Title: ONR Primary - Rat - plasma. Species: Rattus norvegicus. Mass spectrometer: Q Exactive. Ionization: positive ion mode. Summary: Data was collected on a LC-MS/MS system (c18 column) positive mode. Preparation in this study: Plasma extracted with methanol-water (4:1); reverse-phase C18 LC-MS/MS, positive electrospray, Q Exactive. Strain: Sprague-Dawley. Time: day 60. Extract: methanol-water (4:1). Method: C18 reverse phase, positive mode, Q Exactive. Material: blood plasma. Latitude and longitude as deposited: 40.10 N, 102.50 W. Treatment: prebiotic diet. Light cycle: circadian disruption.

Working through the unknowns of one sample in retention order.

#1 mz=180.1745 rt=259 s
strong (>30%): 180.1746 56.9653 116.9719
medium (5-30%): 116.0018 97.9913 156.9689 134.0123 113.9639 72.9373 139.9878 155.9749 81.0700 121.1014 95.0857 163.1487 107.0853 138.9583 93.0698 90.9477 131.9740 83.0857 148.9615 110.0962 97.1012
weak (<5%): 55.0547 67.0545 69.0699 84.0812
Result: Composition C12H22N+; not identified further. A better scan would help confirm this. Some main peaks are unassigned, so the spectrum may be mixed.

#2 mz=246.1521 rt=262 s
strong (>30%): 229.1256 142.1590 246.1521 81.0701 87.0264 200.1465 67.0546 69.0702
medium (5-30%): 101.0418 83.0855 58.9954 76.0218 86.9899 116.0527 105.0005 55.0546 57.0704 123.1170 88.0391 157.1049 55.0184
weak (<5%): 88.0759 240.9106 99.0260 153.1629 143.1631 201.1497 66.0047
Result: Fragment formulas: 229.1256 C12H21O2S+, 142.1590 C9H20N+. Likely 2-octyl-1,3-thiazolidine-4-carboxylic acid, CCCCCCCCC1NC(C(=O)O)CS1 (C12H23NO2S, [M+H]+). Confidence 0.70.
Chance of each structure for C12H23NO2S [M+H]+: 0.70 2-octyl-1,3-thiazolidine-4-carboxylic acid, CCCCCCCCC1NC(C(=O)O)CS1; 0.30 other

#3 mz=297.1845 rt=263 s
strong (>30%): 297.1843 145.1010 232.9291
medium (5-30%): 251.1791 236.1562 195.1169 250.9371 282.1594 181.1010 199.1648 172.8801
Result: Best ion formula, uncertain: C20H25O2+. A better scan would help confirm this. Confidence 0.74.

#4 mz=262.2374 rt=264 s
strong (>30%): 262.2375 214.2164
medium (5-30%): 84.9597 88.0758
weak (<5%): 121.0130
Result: Peaks explained: 214.2164 C13H28NO+, 88.0758 C4H10NO+. Ion C14H32NO3+, likely [M+H]+ of C14H31NO3; structure open. Confidence 0.80.

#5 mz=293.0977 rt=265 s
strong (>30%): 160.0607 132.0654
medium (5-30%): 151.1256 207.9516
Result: Tentatively EDTA, O=C(O)CN(CCN(CC(=O)O)CC(=O)O)CC(=O)O (C10H16N2O8, [M+H]+). Likely class: Carboxylic acids and derivatives. Confidence 0.66.
Chance of each structure for C10H16N2O8 [M+H]+: 0.66 EDTA, O=C(O)CN(CCN(CC(=O)O)CC(=O)O)CC(=O)O; 0.10 O=COCN(CCN(CC(=O)O)CC(=O)O)COC=O; 0.03 EDDS, O=C(O)CC(NCCNC(CC(=O)O)C(=O)O)C(=O)O; 0.21 other

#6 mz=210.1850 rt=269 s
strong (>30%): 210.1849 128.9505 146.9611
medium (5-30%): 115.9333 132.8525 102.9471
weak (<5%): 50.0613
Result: Likely inorganic or metal-containing ion. A better scan would help confirm this. Confidence 0.78.

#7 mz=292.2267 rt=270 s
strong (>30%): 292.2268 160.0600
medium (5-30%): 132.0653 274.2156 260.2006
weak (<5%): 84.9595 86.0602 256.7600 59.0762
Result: Best ion formula, uncertain: C18H30NO2+. A better scan would help confirm this.

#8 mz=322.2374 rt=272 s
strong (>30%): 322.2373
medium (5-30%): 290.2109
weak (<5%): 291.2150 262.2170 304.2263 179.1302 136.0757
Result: Fragment formulas: 290.2109 C18H28NO2+, 262.2170 C17H28NO+. [M+H]+ of C19H31NO3; a weak lead is methyl 12-(5-hydroxy-6-methyl-2-pyridinyl)dodecanoate, COC(=O)CCCCCCCCCCCc1ccc(O)c(C)n1 or something close to it. Confidence 0.50.
Chance of each structure for C19H31NO3 [M+H]+: 0.27 methyl 12-(5-hydroxy-6-methyl-2-pyridinyl)dodecanoate, COC(=O)CCCCCCCCCCCc1ccc(O)c(C)n1; 0.73 other

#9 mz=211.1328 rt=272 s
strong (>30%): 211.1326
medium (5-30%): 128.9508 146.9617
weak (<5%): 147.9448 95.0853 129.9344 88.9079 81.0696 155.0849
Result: Best ion formula, uncertain: C12H19O3+. The call may need more than this one scan.

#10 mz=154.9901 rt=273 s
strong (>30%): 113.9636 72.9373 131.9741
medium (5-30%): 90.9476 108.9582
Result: Likely inorganic or metal-containing ion. Confidence 0.80.

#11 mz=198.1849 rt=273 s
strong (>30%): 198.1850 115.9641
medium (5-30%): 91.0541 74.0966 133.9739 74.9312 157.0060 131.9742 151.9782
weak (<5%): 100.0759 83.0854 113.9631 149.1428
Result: Best ion formula, uncertain: C12H24NO+. A better scan would help confirm this.

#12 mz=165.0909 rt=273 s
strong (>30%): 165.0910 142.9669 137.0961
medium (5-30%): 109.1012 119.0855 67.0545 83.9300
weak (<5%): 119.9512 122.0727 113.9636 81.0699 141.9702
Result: Fragments: 137.0961 C9H13O+, 119.0855 C9H11+, 109.1012 C8H13+, 67.0545 C5H7+. Ion C10H13O2+, likely [M+H]+ of C10H12O2; structure open.

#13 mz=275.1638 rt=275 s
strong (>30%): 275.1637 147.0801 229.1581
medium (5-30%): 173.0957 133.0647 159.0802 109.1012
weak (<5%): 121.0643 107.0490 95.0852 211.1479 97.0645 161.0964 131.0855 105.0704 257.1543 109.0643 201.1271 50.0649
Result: Tentatively Podocarpic acid, CC1(C(=O)O)CCCC2(C)c3cc(O)ccc3CCC12 (C17H22O3, [M+H]+). Likely class: Prenol lipids. Confidence 0.64.
Chance of each structure for C17H22O3 [M+H]+: 0.64 Podocarpic acid, CC1(C(=O)O)CCCC2(C)c3cc(O)ccc3CCC12; 0.09 13-Hydroxy-8,11,13-podocarpatrien-18-oic acid, CC1(C(=O)O)CCCC2(C)c3ccc(O)cc3CCC12; 0.07 CC12CCC(=O)C=C1CCC1C2=CCCC1(C)C(=O)O; 0.20 other

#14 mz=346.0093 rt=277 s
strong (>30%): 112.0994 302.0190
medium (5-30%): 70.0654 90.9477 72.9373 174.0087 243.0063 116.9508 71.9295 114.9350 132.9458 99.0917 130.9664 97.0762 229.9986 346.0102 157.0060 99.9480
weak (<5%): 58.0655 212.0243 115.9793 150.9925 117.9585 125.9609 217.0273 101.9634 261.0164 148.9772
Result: Reads as iron adduct ion (FeC10H14N2O8+). Confidence 0.67.

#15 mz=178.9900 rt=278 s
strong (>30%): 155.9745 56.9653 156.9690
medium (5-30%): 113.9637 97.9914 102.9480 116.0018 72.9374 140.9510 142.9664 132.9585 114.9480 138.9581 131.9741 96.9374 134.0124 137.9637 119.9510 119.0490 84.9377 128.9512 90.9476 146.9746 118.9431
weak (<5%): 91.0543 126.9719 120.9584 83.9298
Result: Likely inorganic or metal-containing ion. Confidence 0.80.

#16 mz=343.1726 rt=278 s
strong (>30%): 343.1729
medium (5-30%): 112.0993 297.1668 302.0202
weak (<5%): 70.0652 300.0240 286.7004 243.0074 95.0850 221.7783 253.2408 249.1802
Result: Neutral losses: CH2O2 to 297.1668.

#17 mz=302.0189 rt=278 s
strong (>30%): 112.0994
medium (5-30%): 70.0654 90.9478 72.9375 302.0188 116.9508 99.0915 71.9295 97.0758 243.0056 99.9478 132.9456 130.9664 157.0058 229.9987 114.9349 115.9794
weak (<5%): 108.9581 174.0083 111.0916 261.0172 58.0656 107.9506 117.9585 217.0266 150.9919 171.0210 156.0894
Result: Not annotated.

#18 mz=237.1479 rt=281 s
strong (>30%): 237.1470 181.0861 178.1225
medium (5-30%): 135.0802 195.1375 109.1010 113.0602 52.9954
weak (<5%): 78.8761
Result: Neutral losses: C2H2O to 195.1375, C4H8 to 181.0861.

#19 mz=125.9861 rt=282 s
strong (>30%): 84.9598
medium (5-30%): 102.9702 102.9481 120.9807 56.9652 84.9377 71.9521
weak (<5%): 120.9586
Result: Likely inorganic or metal-containing ion. Confidence 0.80.
